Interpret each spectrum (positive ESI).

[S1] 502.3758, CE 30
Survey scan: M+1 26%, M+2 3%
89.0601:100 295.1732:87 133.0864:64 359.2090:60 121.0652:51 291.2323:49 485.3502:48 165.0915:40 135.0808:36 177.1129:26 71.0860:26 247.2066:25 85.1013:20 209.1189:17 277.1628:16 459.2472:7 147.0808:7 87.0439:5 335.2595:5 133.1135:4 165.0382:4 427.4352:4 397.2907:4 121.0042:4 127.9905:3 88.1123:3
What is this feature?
[M+NH4]+ of C27H48O7; a weak lead is CCCCCCCCCc1ccc(OCCOCCOCCOCCOCCOCCO)cc1 or something close to it. (p = 0.52). Eluted at 104 s.
Candidates for C27H48O7 [M+NH4]+, with the chance of each: CCCCCCCCCc1ccc(OCCOCCOCCOCCOCCOCCO)cc1 41% | CCCCCCCCCc1ccccc1OCCOCCOCCOCCOCCOCCO 11% | CCCCCCC(C)(C)c1ccc(OCCOCCOCCOCCOCCOCCO)cc1 4% | not listed 44%
Peak formulas, by exact mass: 71.0860: C5H11+ | 85.1013: C6H13+ | 87.0439: C4H7O2+ | 121.0652: C8H9O+ | 135.0808: C9H11O+ | 147.0808: C10H11O+ | 165.0915: C10H13O2+ | 209.1189: C12H17O3+ | 247.2066: C17H27O+ | 485.3502: C27H49O7+ (NH3 lost)

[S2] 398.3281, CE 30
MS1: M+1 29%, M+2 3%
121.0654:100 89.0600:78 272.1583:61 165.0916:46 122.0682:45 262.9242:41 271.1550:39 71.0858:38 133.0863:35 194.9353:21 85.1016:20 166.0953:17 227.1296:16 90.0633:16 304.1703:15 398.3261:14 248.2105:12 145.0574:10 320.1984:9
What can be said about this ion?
C23H44NO4+; most likely C23H40O4 as [M+NH4]+. No structure assigned. (p = 0.87). Eluted at 105 s.
Peak formulas, by exact mass: 71.0858: C5H11+ | 85.1016: C6H13+ | 121.0654: C8H9O+ | 165.0916: C10H13O2+ | 398.3261: C23H44NO4+ precursor

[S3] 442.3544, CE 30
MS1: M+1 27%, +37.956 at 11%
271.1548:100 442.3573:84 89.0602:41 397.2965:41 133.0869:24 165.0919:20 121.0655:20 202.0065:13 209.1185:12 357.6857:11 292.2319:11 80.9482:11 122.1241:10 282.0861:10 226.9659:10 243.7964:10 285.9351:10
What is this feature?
Precursor loses C2H7N to 397.2965. Tentative formulas, best first: C25H48NO5+ 0.88. If C25H48NO5+: main product ions: 397.2965 C23H41O5+, 271.1548 C14H23O5+, 209.1185 C12H17O3+, 165.0919 C10H13O2+, 121.0655 C8H9O+. Eluted at 105 s.

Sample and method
Instrument: Thermo Q Exactive Plus Orbitrap
Run type: pooled QC
Method: CSH, positive mode
Sample metadata: material: Jejunum
Dataset: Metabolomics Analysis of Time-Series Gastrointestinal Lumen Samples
